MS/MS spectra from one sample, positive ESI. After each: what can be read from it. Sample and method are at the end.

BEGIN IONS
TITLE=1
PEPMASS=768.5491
71.9425 4
86.0955 3
95.0837 4
97.0637 4
104.1027 3
109.1028 3
110.0764 4
125.0004 3
136.1225 3
146.9811 41
147.0851 3
147.1092 3
161.1330 4
164.9942 7 C4H6O5P+
184.0727 100 C5H15NO4P+
185.0724 3
285.2503 3
310.3061 3
472.1629 3
563.4958 9
564.5060 11
575.4686 3
585.4886 16
586.4915 7
587.5005 4
627.5236 5
628.5154 5
629.5477 4
707.4727 3
709.4191 3
709.4750 11
710.4717 5 C39H69NO8P+ loss of C4H10
722.4759 3
759.5770 4
766.5633 3
768.5460 15 precursor
END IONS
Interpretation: Ion formula probably C43H79NO8P+. Likely class: Glycerophospholipids. (p = 0.52). Elutes at 5.4 min.

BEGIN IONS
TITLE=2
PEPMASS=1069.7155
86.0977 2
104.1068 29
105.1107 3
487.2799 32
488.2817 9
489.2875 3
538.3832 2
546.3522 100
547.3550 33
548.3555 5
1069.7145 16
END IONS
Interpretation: Ion formula C52H108N2NaO14P2+; adduct and structure open. Much of the strong signal is not assigned to this ion. Elutes at 4.3 min.

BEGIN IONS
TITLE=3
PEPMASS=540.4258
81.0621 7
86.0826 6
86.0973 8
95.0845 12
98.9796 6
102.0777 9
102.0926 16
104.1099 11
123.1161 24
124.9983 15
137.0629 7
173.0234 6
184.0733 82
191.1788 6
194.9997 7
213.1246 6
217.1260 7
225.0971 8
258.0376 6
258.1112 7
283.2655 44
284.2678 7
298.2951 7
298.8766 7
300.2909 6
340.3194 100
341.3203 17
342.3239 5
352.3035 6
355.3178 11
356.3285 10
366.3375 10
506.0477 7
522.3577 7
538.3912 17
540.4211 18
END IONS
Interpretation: Small ions: 123.1161 C9H15+, 95.0845 C7H11+. Elutes at 4.6 min.

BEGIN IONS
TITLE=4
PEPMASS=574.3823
86.0983 11
97.0991 7
104.0800 6
104.1059 56 C5H14NO+
125.1386 8
140.0650 6
146.9824 33 C2H5NaO4P+
164.9933 8
176.9900 15
183.1581 7
269.9371 7
299.1693 7
369.3307 26
370.3505 15
391.3063 4
409.2293 6
471.2835 8 C23H45NaO6P+
478.3355 7
487.2802 5 C23H45NaO7P+ loss of C5H13N
503.4260 8
513.2905 13
514.2983 5
515.3076 100 C25H49NaO7P+ loss of C3H9N
516.3121 36
517.2565 4
517.3145 25
561.2129 7
END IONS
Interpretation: A weak lead: LPC 20:0, C28H58NO7P, [M+Na]+. A better scan would help confirm this. (p = 0.56). Elutes at 4.6 min.

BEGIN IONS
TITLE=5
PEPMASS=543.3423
86.0964 3
104.1065 30 C5H14NO+
105.1112 2
146.9817 18
184.0730 2
341.3045 20 C21H41O3+
342.3055 2
443.2523 3
487.2780 100 C20H44N2O9P+ loss of C4H8
488.2803 15
506.3588 3
END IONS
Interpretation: Likely the lipid LPS 18:0 (C24H48NO9P, [M+NH4]+). This ion alone may not settle the call. (p = 0.72). Elutes at 4.3 min.

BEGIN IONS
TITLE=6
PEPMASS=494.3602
86.0973 6
88.0765 8 C4H10NO+
97.1030 6
98.9820 8
104.1095 23
125.0027 9
142.0222 9
142.1259 6
155.0112 13
173.0181 7
184.0730 47 C5H15NO4P+
185.0522 8
258.1878 7
313.2816 6
322.3464 100 C22H44N+
323.2379 6
323.3491 20
325.3478 8
339.2283 7 C16H36O5P+
340.3605 50
341.3555 5
355.3594 7
420.3278 8
458.3710 7
476.3524 7
492.3440 7
494.3581 8 precursor
END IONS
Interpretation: Ion formula C25H53NO6P+; adduct and structure open. A better scan would help confirm this. (p = 0.96). Elutes at 5.3 min.

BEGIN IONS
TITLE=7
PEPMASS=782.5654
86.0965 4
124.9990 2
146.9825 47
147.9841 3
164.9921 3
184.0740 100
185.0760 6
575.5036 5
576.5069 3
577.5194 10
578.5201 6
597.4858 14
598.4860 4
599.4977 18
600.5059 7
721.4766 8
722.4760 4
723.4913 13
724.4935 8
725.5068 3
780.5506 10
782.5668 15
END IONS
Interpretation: Ion formula probably C42H82NNaO8P+. Elutes at 5.0 min.

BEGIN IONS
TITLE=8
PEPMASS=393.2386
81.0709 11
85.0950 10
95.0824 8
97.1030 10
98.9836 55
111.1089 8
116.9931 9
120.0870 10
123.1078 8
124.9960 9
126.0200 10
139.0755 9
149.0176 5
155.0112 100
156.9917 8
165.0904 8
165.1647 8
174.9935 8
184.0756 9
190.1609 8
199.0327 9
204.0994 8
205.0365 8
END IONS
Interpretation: Likely formula C19H37O6P ([M+H]+, ion C19H38O6P+). Elutes at 4.7 min.

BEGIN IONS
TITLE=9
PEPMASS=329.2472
81.0708 22
91.0542 37 C7H7+
93.0690 43 C7H9+
95.0844 35 C7H11+
105.0686 76
107.0860 50 C8H11+
109.1008 23 C8H13+
117.0691 47 C9H9+
119.0856 76 C9H11+
121.1003 30 C9H13+
129.0692 28 C10H9+
131.0851 99 C10H11+
133.1013 67 C10H13+
135.1162 36 C10H15+
141.0695 20 C11H9+
143.0847 26 C11H11+
145.0998 100
147.0817 20
147.1156 51 C11H15+
157.1009 35 C12H13+
159.1178 39
161.1319 40 C12H17+
169.1009 30 C13H13+
171.1170 32 C13H15+
173.1322 43 C13H17+
175.1491 41
181.0995 20
183.1148 21
185.1350 37
187.1490 30
201.1625 21 C15H21+
215.1800 27 C16H23+
247.1711 28
269.2278 22
293.2225 20
329.2462 46 precursor
END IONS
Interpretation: Ion formula C22H33O2+; adduct and structure open. (p = 1.00). Elutes at 5.4 min.

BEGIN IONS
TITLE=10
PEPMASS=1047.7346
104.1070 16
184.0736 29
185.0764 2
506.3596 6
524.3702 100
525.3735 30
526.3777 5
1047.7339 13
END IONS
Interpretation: Ion formula C52H109N2O14P2+; adduct and structure open. Much of the strong signal is not assigned to this ion. Elutes at 4.3 min.

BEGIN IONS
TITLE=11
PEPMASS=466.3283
97.0968 2
98.9840 11 H4O4P+
133.0859 4
140.0656 2
155.0114 9
283.1750 2
294.3145 100 C20H40N+
295.3192 27
296.3215 3
312.3268 17 C20H42NO+
313.3282 6
392.2946 10
448.3211 5
466.3238 5 precursor
END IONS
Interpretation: Likely the lipid LPE O-18:1 (C23H48NO6P, [M+H]+). A better scan would help confirm this. (p = 0.71). Elutes at 4.4 min.

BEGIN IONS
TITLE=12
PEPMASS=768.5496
85.1043 4
89.0548 5
107.0843 9 C8H11+
128.9498 5
146.9818 32
163.1109 6 C11H15O+
164.9903 5
177.1571 5
184.0737 100 C5H15NO4P+
202.1695 6
203.1654 5
209.0567 5 C7H14O5P+
215.0613 5
224.2375 5 C15H30N+
235.8713 5
267.2688 6 C18H35O+
279.9817 5
306.9939 5
364.2286 5
369.6759 5
401.2161 6
437.2020 7
438.3018 5
563.5059 9
572.4796 5
577.5280 6 C34H74O4P+
586.4587 8
587.5005 5 C38H67O4+
599.5027 5 C39H67O4+
627.5197 11
709.4683 10
710.4772 6 C39H69NO8P+ loss of C4H10
723.4891 6
760.5733 5
765.4939 5
768.5394 5
END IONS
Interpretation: Likely formula C43H78NO8P ([M+H]+, ion C43H79NO8P+). (p = 0.76). Elutes at 4.7 min.

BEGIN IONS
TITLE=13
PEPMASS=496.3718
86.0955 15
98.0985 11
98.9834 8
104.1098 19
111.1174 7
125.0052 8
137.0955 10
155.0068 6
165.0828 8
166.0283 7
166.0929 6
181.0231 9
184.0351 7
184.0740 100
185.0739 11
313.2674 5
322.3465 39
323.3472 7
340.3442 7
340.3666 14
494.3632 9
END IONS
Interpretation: Ion formula probably C25H55NO6P+. Elutes at 5.2 min.

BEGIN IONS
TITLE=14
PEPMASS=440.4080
81.0693 5 C6H9+
84.0744 5
85.0304 4
85.0662 7
93.0680 4
102.0899 14
112.9998 4
123.1111 4
135.1184 7
140.0713 6 C7H10NO2+
151.0751 4 C9H11O2+
158.1590 4
165.0955 4
166.1539 4
169.0255 11
184.0660 4
184.1690 4
195.1804 4
225.9583 5
231.2120 4
240.1013 4
283.2624 100 C18H35O2+
284.2658 16
285.2878 4
285.3585 5
297.2640 4
300.2894 16 C18H38NO2+
301.2920 8
302.2970 6
313.2742 7 C19H37O3+
322.1874 4
340.2228 4
340.3202 100 C21H42NO2+
341.3230 26
353.0994 4
440.4074 36 precursor
END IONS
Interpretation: Ion formula probably C27H54NO3+. A better scan would help confirm this. (p = 0.78). Elutes at 4.4 min.

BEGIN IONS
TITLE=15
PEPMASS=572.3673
86.0954 10 C5H12N+
104.1075 52 C5H14NO+
105.1070 8
109.0302 9
125.1297 9
135.1092 8
140.0644 6
146.9819 35 C2H5NaO4P+
176.9882 6
184.0766 7
255.2303 8 C16H31O2+
347.7725 8
368.3255 10
369.3366 51 C23H45O3+
370.3330 6
386.1548 8
400.3509 8
426.7390 10
437.2060 9
471.2756 9
511.2620 8
513.2890 36
514.2501 5
514.2993 6
515.2191 13
515.3118 100
516.3069 35 C24H48NNaO7P+ loss of C4H8
516.3659 5
551.3085 6
END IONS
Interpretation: Likely formula C28H56NO7P ([M+Na]+, ion C28H56NNaO7P+). Likely class: Glycerophospholipids. (p = 0.92). Elutes at 4.6 min.
Candidates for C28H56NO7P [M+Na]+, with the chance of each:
- CCCCCCC1CC1CCCCCCCCCCC(=O)OCC(O)COP(=O)([O-])OCC[N+](C)(C)C (in silico) (0.09)
- something else (0.91)

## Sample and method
Species: Mus musculus
Acquired on: impact
Study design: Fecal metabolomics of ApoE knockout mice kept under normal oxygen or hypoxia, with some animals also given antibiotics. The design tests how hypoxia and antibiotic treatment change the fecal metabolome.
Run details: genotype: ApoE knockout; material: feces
Study: ApoE-Knockout Mice Hypoxia Antibiotics
